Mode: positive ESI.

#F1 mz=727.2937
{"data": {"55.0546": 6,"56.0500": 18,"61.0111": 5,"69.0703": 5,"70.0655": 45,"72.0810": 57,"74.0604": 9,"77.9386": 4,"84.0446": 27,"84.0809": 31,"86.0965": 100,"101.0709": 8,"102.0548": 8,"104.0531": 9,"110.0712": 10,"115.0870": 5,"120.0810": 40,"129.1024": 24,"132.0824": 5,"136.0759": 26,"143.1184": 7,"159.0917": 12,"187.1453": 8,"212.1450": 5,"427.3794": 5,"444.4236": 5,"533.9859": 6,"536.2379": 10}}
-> Fragments with one fitting formula: 159.0917 C10H11N2+, 143.1184 C7H15N2O+, 136.0759 C8H10NO+, 129.1024 C6H13N2O+, 120.0810 C8H10N+, 115.0870 C5H11N2O+, 110.0712 C5H8N3+, 102.0548 C4H8NO2+, 101.0709 C4H9N2O+, 86.0965 C5H12N+, 84.0809 C5H10N+, 84.0446 C4H6NO+, 74.0604 C3H8NO+, 72.0810 C4H10N+, 70.0655 C4H8N+, 69.0703 C5H9+, 56.0500 C3H6N+, 55.0546 C4H7+. Commonly read as 136.0759 (tyrosine immonium), 120.0810 (phenylalanine immonium), 86.0965 (leucine or isoleucine immonium), though other structures fit. No formula scored well. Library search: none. It comes off at 299 s.

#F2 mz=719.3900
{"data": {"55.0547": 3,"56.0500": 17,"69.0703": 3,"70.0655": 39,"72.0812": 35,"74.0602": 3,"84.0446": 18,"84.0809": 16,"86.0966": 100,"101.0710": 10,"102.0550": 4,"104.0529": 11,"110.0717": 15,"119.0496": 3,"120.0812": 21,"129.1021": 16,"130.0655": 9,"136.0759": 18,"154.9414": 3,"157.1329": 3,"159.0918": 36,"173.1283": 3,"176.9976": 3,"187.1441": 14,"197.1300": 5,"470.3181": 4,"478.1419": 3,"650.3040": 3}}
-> Fragments with one fitting formula: 159.0918 C10H11N2+, 136.0759 C8H10NO+, 130.0655 C9H8N+, 120.0812 C8H10N+, 101.0710 C4H9N2O+, 86.0966 C5H12N+, 84.0809 C5H10N+, 84.0446 C4H6NO+, 72.0812 C4H10N+, 70.0655 C4H8N+, 56.0500 C3H6N+. Commonly read as 159.0918 (tryptophan immonium), 136.0759 (tyrosine immonium), 120.0812 (phenylalanine immonium), though other structures fit. No formula scored well. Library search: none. It comes off at 301 s.

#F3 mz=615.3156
{"data": {"70.0654": 1,"72.0812": 1,"84.0813": 1,"86.0965": 4,"110.0717": 1,"129.1022": 1,"146.0580": [11, "C7H9NNaO+"],"147.0654": 1,"178.8981": 1,"184.0736": 2,"188.0682": [4, "C9H11NNaO2+"],"190.0843": [5, "C9H13NNaO2+"],"202.0840": [77, "C10H13NNaO2+"],"203.0873": 4,"281.1624": 3,"290.7881": 1,"313.1521": 100,"314.1570": 6,"325.1524": 32,"326.1545": 1,"490.2273": 1,"615.3154": [6, "C33H44N4NaO6+ (precursor)"]}}
-> Likely Urobilinogen, CCC1=C(C)C(Cc2[nH]c(Cc3[nH]c(CC4NC(=O)C(C)=C4CC)c(C)c3CCC(=O)O)c(CCC(=O)O)c2C)NC1=O (C33H44N4O6, [M+Na]+). Class: Tetrapyrroles and derivatives. Estimated probability 0.74. It comes off at 301 s.
Candidates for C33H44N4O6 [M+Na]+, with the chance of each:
- 74% Urobilinogen, CCC1=C(C)C(Cc2[nH]c(Cc3[nH]c(CC4NC(=O)C(C)=C4CC)c(C)c3CCC(=O)O)c(CCC(=O)O)c2C)NC1=O
- 8% CCC1=C(C)C(Cc2[nH]c(Cc3[nH]c(CC4NC(=O)C(CC)=C4C)c(C)c3CCC(=O)O)c(CCC(=O)O)c2C)NC1=O
- 18% other

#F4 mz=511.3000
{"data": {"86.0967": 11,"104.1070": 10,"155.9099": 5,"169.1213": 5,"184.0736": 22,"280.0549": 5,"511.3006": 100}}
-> Fragments with one fitting formula: 104.1070 C5H14NO+, 86.0967 C5H12N+. Commonly read as 104.1070 (choline), though other structures fit. No formula scored well. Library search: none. It comes off at 302 s.

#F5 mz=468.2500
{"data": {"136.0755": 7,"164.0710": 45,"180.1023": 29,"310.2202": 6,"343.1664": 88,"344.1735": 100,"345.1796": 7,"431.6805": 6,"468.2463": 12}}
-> Candidate ion formulas, none certain: C26H34N3O5+, score 0.45. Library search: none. It comes off at 302 s.

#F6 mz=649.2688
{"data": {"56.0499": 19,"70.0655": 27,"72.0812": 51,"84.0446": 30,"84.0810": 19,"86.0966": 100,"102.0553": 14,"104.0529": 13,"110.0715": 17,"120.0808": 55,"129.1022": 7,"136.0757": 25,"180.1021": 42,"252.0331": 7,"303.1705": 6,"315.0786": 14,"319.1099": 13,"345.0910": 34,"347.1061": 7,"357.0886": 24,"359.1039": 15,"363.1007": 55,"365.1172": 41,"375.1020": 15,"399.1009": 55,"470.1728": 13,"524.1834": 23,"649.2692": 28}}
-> Fragments with one fitting formula: 120.0808 C8H10N+, 110.0715 C5H8N3+, 102.0553 C4H8NO2+, 86.0966 C5H12N+, 84.0810 C5H10N+, 84.0446 C4H6NO+, 72.0812 C4H10N+, 70.0655 C4H8N+, 56.0499 C3H6N+. Commonly read as 120.0808 (phenylalanine immonium), 110.0715 (histidine immonium), 86.0966 (leucine or isoleucine immonium), though other structures fit. No formula scored well. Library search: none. It comes off at 304 s.

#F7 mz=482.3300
{"data": {"75.0266": [100, "C3H7S+"],"81.0703": [9, "C6H9+"],"92.0529": [32, "C3H10NS+"],"95.0855": [9, "C7H11+"],"107.0854": [8, "C8H11+"],"109.1011": [5, "C8H13+"],"121.1013": [8, "C9H13+"],"123.1161": [6, "C9H15+"],"126.0220": [32, "C2H8NO3S+"],"135.1175": [7, "C10H15+"],"151.0754": [49, "C9H11O2+"],"159.1166": [9, "C12H15+"],"174.0945": [9, "C8H16NOS+"],"185.1332": [7, "C14H17+"],"191.1068": [7, "C12H15O2+"],"208.0635": [5, "C7H14NO4S+"],"209.1330": [9, "C16H17+"],"211.1482": [6, "C16H19+"],"213.1640": [11, "C16H21+"],"222.1286": 7,"225.1628": 9,"241.1956": [6, "C18H25+"],"266.0028": 6,"319.2439": [9, "C24H31+"],"337.2531": [38, "C24H33O+"],"428.2981": [61, "C27H42NOS+"],"429.3010": 5,"446.3089": [10, "C27H44NO2S+"]}}
-> [M+H]+ of C27H47NO4S; a weak lead is CSCCNC(=O)CCC(C)C1CCC2C3C(O)CC4CC(O)CCC4(C)C3CC(O)C12C or something close to it. Class: Steroids and steroid derivatives. Estimated probability 0.52. It comes off at 305 s.
Candidates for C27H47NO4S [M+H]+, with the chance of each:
- 40% CSCCNC(=O)CCC(C)C1CCC2C3C(O)CC4CC(O)CCC4(C)C3CC(O)C12C
- 13% CSCCNC(=O)CCC(C)C1CCC2C3C(O)C(O)C4CC(O)CCC4(C)C3CCC12C
- 47% other

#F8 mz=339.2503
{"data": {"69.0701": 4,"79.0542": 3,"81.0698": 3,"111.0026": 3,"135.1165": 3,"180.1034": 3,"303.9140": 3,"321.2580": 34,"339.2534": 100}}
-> Fragments with one fitting formula: 135.1165 C10H15+, 81.0698 C6H9+, 79.0542 C6H7+, 69.0701 C5H9+. No formula scored well. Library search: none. It comes off at 307 s.

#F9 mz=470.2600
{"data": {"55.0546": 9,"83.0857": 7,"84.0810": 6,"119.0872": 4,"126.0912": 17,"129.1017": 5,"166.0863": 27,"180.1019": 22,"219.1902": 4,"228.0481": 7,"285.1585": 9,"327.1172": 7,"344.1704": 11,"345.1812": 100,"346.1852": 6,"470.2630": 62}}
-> Fragments with one fitting formula: 84.0810 C5H10N+, 83.0857 C6H11+, 55.0546 C4H7+. No formula scored well. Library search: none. It comes off at 307 s.

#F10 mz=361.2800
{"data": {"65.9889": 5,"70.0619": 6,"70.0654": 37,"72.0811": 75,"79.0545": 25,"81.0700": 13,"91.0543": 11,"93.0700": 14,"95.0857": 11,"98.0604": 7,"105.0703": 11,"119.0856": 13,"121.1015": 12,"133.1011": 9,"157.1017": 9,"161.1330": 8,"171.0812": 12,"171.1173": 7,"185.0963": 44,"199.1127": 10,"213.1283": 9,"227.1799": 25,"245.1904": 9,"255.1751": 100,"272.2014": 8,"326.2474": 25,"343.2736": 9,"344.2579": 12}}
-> Fragments with one fitting formula: 161.1330 C12H17+, 157.1017 C12H13+, 133.1011 C10H13+, 121.1015 C9H13+, 119.0856 C9H11+, 105.0703 C8H9+, 98.0604 C5H8NO+, 95.0857 C7H11+, 93.0700 C7H9+, 91.0543 C7H7+, 81.0700 C6H9+, 79.0545 C6H7+, 72.0811 C4H10N+, 70.0654 C4H8N+. Commonly read as 70.0654 (proline immonium), though other structures fit. No formula scored well. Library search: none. It comes off at 309 s.

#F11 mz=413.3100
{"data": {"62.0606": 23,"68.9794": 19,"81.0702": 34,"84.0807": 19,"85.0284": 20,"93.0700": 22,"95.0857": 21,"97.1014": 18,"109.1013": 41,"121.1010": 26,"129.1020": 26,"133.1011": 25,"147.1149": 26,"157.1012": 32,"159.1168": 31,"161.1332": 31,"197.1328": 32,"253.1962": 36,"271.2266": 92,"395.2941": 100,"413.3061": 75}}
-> Fragments with one fitting formula: 161.1332 C12H17+, 159.1168 C12H15+, 157.1012 C12H13+, 133.1011 C10H13+, 121.1010 C9H13+, 109.1013 C8H13+, 97.1014 C7H13+, 95.0857 C7H11+, 93.0700 C7H9+, 85.0284 C4H5O2+, 84.0807 C5H10N+, 81.0702 C6H9+, 62.0606 C2H8NO+. Commonly read as 84.0807 (lysine or pipecolate immonium), though other structures fit. No formula scored well. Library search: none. It comes off at 311 s.

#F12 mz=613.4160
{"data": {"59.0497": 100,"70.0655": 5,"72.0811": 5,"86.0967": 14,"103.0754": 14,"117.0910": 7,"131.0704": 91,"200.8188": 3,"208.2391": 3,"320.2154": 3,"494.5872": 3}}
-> Fragments with one fitting formula: 131.0704 C6H11O3+, 117.0910 C6H13O2+, 103.0754 C5H11O2+, 86.0967 C5H12N+, 72.0811 C4H10N+, 59.0497 C3H7O+. No formula scored well. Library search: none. It comes off at 313 s.

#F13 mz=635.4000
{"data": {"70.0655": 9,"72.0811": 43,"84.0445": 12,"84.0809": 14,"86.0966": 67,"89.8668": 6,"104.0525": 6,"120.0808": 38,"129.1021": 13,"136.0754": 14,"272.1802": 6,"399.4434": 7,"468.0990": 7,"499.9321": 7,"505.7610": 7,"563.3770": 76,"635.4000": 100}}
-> Fragments with one fitting formula: 120.0808 C8H10N+, 86.0966 C5H12N+, 84.0809 C5H10N+, 84.0445 C4H6NO+, 72.0811 C4H10N+, 70.0655 C4H8N+. Commonly read as 120.0808 (phenylalanine immonium), 86.0966 (leucine or isoleucine immonium), 84.0809 (lysine or pipecolate immonium), though other structures fit. No formula scored well. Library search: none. It comes off at 313 s.

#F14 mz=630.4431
{"data": {"54.9174": 1,"55.0547": 1,"56.0500": 2,"57.0340": 2,"59.0496": [90, "C3H7O+"],"70.0655": 8,"72.0811": 8,"84.0446": 2,"84.0810": 3,"86.0965": 12,"98.1138": 1,"103.0755": [18, "C5H11O2+"],"110.0710": 2,"117.0910": [11, "C6H13O2+"],"118.1347": 1,"120.0809": 3,"129.1026": 3,"131.0704": [100, "C6H11O3+"],"132.0746": 2,"136.0765": 2,"140.0684": 8,"175.1328": 3,"189.1124": 3,"283.9595": 2,"296.2722": 1,"382.0700": 2,"447.3473": 2}}
-> Best ion formula, uncertain: C30H64NO12+. Estimated probability 0.57. It comes off at 314 s.
Candidates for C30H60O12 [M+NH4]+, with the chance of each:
- 7% CC(O)COC(C)COC(C)COC(C)COC(C)COC(C)COC(C)COC(C)COC(C)COC(C)C(=O)O (in silico)
- 4% CC(O)COC(C)COC(C)COC(C)COC(C)COC(C)COC(C)COC(C)COC(C)COCCC(=O)O
- 89% other

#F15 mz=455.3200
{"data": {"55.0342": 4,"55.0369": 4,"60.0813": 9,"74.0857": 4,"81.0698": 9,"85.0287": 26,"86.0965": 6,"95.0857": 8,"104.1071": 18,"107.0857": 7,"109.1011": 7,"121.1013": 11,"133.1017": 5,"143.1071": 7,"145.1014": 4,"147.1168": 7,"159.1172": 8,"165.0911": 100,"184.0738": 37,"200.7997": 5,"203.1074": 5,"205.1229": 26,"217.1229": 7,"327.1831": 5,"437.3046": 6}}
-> Fragments with one fitting formula: 159.1172 C12H15+, 147.1168 C11H15+, 143.1071 C8H15O2+, 133.1017 C10H13+, 121.1013 C9H13+, 109.1011 C8H13+, 107.0857 C8H11+, 104.1071 C5H14NO+, 95.0857 C7H11+, 86.0965 C5H12N+, 85.0287 C4H5O2+, 81.0698 C6H9+, 60.0813 C3H10N+. Commonly read as 104.1071 (choline), 85.0287 (the acylcarnitine marker), though other structures fit. No formula scored well. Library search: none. It comes off at 314 s.

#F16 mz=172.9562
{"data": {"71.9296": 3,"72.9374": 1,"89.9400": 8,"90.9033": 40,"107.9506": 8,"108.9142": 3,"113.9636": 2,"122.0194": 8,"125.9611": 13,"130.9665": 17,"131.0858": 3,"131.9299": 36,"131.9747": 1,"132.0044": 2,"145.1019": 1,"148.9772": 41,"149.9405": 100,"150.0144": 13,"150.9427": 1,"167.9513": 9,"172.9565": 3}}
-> Reads as inorganic or metal-containing ion. Estimated probability 0.80. It comes off at 315 s.

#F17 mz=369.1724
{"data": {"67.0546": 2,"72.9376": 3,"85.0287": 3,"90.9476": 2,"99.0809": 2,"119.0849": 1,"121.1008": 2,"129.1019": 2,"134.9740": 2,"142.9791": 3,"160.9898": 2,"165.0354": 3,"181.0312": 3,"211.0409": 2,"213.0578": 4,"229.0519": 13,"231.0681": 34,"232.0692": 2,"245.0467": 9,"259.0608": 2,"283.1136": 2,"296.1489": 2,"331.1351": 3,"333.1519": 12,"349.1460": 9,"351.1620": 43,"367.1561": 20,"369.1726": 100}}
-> Reads as iron adduct ion (FeC18H33O4+). Estimated probability 0.64. It comes off at 317 s.

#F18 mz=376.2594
{"data": {"57.0704": [11, "C4H9+ (*C(C)(C)C)"],"126.0555": [1, "C6H8NO2+"],"209.1287": [6, "C11H17N2O2+"],"210.1133": [1, "C11H16NO3+"],"218.1298": [1, "C12H16N3O+"],"219.1119": 1,"275.1751": [3, "C16H23N2O2+ (*c1cc(NC(=O)C(C)(C)C)cc(NC(=O)C(C)(C)C)c1)"],"292.2016": [6, "C16H26N3O2+ (*Nc1cc(NC(=O)C(C)(C)C)cc(NC(=O)C(C)(C)C)c1)"],"293.1850": [7, "C16H25N2O3+"],"302.1860": [14, "C17H24N3O2+"],"303.1888": 1,"335.1905": 1,"358.2492": [1, "C21H32N3O2+"],"376.2599": [100, "C21H34N3O3+ (precursor)"]}}
-> Likely CC(C)(C)C(=O)Nc1cc(NC(=O)C(C)(C)C)cc(NC(=O)C(C)(C)C)c1 (C21H33N3O3, [M+H]+). Class: Benzene and substituted derivatives. Estimated probability 0.74. It comes off at 317 s.
Candidates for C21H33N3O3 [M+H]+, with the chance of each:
- 74% CC(C)(C)C(=O)Nc1cc(NC(=O)C(C)(C)C)cc(NC(=O)C(C)(C)C)c1
- 26% other

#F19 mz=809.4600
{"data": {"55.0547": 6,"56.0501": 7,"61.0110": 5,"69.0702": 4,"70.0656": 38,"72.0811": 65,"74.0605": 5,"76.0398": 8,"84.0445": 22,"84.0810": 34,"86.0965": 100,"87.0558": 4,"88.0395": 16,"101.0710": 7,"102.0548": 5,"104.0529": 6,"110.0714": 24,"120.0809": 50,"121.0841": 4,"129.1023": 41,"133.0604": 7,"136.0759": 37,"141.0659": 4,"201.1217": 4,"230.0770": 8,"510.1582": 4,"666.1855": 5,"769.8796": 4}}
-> Fragments with one fitting formula: 136.0759 C8H10NO+, 129.1023 C6H13N2O+, 120.0809 C8H10N+, 110.0714 C5H8N3+, 102.0548 C4H8NO2+, 101.0710 C4H9N2O+, 88.0395 C3H6NO2+, 86.0965 C5H12N+, 84.0810 C5H10N+, 84.0445 C4H6NO+, 76.0398 C2H6NO2+, 74.0605 C3H8NO+, 72.0811 C4H10N+, 70.0656 C4H8N+, 56.0501 C3H6N+, 55.0547 C4H7+. Commonly read as 136.0759 (tyrosine immonium), 120.0809 (phenylalanine immonium), 110.0714 (histidine immonium), though other structures fit. No formula scored well. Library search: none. It comes off at 318 s.

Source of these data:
Sample origin: Mus musculus
Acquired on: Q Exactive
Study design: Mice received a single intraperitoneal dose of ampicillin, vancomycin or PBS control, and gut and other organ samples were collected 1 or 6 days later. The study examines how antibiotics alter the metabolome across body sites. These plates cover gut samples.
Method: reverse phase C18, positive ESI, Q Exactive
Extract: methanol-water (1:1)
Material: colon
Data set: ABX 3D Mouse Plates 1-16
Repository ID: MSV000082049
